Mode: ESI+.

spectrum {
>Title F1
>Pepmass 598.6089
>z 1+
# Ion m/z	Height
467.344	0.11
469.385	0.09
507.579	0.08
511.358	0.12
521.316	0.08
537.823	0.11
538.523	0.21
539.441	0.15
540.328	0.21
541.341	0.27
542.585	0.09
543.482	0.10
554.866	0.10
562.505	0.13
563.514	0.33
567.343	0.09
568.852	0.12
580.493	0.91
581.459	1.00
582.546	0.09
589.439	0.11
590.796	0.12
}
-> Ion formula probably C38H80NO3+. A better scan would help confirm this. It comes off at 69.0 min.

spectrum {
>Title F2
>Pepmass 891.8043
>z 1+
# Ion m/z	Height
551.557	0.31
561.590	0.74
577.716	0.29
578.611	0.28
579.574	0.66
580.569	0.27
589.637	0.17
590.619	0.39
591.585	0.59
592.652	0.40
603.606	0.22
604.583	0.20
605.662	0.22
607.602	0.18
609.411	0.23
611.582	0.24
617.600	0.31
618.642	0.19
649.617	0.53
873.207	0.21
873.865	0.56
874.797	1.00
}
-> Ion formula probably C55H107N2O6+. Another ion of the same compound would help confirm this. It comes off at 71.3 min.

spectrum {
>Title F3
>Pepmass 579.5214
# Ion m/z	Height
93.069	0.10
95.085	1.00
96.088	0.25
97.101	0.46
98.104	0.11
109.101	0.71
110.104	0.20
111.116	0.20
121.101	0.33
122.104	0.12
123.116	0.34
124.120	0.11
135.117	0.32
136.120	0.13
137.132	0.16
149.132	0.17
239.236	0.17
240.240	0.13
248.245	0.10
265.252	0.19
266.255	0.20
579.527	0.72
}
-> Candidate ion formulas, none certain: C39H67N2O+ (68% of fragment height). Small ions: 149.132 C11H17+, 137.132 C10H17+, 135.117 C10H15+, 123.116 C9H15+, 121.101 C9H13+, 111.116 C8H15+, 109.101 C8H13+, 97.101 C7H13+, 95.085 C7H11+, 93.069 C7H9+. It comes off at 71.3 min.

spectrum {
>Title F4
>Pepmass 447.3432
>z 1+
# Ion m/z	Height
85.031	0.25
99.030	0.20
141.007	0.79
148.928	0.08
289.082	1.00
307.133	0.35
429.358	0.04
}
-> Ion formula probably C28H47O4+. Much of the strong signal is not assigned to this ion. It comes off at 71.7 min.

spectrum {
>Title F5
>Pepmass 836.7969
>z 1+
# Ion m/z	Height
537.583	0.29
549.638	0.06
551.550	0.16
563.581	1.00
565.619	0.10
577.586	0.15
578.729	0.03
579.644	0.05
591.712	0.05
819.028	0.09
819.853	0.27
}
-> Ion formula probably C53H106NO5+. A better scan would help confirm this. It comes off at 72.3 min.

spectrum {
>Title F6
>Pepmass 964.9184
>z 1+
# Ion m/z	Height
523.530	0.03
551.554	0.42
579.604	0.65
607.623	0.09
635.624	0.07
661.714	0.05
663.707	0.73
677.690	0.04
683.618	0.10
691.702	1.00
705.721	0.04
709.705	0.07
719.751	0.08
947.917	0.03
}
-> Ion formula probably C61H122NO6+. It comes off at 74.4 min.

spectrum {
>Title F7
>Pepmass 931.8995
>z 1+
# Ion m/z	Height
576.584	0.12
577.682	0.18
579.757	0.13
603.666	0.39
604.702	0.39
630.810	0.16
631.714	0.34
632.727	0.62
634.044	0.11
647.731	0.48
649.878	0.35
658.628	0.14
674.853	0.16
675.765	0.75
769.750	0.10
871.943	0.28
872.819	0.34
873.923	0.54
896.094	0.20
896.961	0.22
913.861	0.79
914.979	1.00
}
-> Ion formula probably C61H119O5+. A better scan would help confirm this. It comes off at 75.0 min.

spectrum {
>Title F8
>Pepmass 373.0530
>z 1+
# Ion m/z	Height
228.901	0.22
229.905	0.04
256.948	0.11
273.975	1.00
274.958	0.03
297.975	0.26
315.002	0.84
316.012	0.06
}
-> Likely inorganic or metal-containing ion. It comes off at 76.5 min.

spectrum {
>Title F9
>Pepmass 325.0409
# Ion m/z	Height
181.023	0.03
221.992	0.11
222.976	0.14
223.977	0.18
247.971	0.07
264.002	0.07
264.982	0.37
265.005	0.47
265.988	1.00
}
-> Reads as calcium adduct ion (CaC16H15NO2S+). It comes off at 76.5 min.

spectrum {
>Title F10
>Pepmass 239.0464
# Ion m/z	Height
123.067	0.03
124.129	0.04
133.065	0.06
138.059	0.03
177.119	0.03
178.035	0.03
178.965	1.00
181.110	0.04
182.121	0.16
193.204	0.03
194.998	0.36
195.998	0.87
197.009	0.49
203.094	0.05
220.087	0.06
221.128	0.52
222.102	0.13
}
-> Likely inorganic or metal-containing ion. A better scan would help confirm this. It comes off at 77.3 min.

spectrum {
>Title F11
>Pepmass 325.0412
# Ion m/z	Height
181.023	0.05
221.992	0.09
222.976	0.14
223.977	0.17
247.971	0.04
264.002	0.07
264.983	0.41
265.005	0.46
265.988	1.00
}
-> Reads as calcium adduct ion (CaC16H15NO2S+). It comes off at 78.0 min.

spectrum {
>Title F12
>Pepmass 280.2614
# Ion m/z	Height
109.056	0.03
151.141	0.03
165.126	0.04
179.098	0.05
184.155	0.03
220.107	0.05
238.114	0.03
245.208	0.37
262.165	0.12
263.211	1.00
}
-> Composition C18H34NO+; not identified further. A better scan would help confirm this. Much of the strong signal is not assigned to this ion. It comes off at 78.8 min.

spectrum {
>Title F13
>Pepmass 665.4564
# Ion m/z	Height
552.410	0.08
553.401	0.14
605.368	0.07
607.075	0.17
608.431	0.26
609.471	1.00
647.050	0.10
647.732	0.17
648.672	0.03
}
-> Ion formula probably C42H64O4P+. The selected precursor is its M+2 isotope peak. It comes off at 79.0 min.

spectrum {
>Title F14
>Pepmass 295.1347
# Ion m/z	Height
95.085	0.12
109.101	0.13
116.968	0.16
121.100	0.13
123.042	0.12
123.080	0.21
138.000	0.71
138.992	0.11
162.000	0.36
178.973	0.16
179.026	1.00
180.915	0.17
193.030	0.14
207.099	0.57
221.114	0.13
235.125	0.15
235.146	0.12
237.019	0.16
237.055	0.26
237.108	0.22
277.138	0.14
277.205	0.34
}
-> Small ions: 123.080 C8H11O+, 109.101 C8H13+, 95.085 C7H11+. It comes off at 79.4 min.

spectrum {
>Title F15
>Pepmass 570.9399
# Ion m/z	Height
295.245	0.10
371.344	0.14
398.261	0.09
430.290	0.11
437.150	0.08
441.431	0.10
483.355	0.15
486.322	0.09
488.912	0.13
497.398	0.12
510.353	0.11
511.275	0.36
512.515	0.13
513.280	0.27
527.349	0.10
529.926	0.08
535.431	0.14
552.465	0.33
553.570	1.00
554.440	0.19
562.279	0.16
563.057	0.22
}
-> Likely inorganic or metal-containing ion. A better scan would help confirm this. It comes off at 80.2 min.

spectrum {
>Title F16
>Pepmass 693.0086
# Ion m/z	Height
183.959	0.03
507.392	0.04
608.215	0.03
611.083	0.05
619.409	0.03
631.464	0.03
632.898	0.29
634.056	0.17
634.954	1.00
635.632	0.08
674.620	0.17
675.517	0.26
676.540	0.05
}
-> Likely inorganic or metal-containing ion. A better scan would help confirm this. It comes off at 80.5 min.

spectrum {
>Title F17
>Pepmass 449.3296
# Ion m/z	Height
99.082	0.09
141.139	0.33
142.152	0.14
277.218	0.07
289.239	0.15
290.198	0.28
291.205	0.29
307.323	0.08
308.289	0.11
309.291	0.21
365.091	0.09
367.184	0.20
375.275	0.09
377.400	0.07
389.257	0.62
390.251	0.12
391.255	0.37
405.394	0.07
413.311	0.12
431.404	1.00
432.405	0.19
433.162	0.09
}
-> Mass differences fit 2 H2O to 413.311. Small ions: 141.139 C8H17N2+. It comes off at 82.2 min.

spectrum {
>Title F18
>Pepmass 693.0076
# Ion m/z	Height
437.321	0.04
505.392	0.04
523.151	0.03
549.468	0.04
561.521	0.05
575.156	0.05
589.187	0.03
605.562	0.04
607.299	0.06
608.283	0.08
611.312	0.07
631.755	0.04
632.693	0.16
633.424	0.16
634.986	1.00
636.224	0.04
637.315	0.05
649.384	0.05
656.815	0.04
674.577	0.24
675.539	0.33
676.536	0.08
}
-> Likely inorganic or metal-containing ion. A better scan would help confirm this. It comes off at 84.1 min.

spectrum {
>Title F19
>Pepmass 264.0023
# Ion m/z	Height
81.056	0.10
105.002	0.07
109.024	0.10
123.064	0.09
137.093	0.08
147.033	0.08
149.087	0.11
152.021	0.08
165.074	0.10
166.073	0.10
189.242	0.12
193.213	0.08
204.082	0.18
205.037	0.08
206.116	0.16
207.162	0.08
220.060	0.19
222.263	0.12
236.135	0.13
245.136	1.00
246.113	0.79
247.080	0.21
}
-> Likely inorganic or metal-containing ion. A better scan would help confirm this. It comes off at 86.3 min.

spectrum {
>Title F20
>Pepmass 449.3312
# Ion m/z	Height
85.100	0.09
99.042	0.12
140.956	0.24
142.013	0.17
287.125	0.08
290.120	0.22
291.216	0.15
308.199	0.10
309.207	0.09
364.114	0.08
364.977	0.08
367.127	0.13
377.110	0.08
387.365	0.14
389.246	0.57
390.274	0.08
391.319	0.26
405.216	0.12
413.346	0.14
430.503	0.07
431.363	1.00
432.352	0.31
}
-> Small ions: 142.013 C5H4NO4+, 85.100 C6H13+. It comes off at 86.8 min.

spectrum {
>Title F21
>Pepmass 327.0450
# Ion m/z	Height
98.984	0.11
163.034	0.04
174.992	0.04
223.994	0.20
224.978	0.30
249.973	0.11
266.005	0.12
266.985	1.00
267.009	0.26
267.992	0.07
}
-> Ion formula probably C13H15N2O4S2+. A better scan would help confirm this. It comes off at 87.0 min.

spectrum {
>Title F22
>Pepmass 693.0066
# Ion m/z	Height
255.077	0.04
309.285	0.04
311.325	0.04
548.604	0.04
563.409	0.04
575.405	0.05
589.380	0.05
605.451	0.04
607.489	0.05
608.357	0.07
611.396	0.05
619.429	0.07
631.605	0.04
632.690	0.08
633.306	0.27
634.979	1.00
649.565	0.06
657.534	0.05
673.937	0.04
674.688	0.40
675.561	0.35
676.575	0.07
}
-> Likely inorganic or metal-containing ion. A better scan would help confirm this. It comes off at 88.2 min.

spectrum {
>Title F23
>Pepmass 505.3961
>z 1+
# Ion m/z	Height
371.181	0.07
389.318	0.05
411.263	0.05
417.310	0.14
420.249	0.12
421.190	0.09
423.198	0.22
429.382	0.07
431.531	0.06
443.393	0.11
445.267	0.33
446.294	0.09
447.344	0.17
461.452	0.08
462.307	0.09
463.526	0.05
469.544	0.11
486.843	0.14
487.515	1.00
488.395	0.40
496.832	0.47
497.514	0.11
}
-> Ion formula probably C30H53N2O4+. A better scan would help confirm this. It comes off at 88.4 min.

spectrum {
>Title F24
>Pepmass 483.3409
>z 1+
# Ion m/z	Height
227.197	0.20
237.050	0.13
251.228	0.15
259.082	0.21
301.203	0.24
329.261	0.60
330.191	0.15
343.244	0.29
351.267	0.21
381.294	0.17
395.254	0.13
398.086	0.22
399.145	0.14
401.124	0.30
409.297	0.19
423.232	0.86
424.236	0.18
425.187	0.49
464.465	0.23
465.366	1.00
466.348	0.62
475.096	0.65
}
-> Ion formula probably C29H48NaO4+. Another ion of the same compound would help confirm this. It comes off at 88.5 min.

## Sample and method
Sample origin: Homo sapiens
Instrument: LTQ Orbitrap Velos
Study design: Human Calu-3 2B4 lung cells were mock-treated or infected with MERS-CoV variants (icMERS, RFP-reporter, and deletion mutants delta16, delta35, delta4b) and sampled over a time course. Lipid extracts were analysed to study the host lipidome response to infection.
Treatment: MERS-CoV delta4b mutant infection
Method: lipidomics, positive mode
Time: 7 hours
Material: Calu-3 2B4 cells
Title: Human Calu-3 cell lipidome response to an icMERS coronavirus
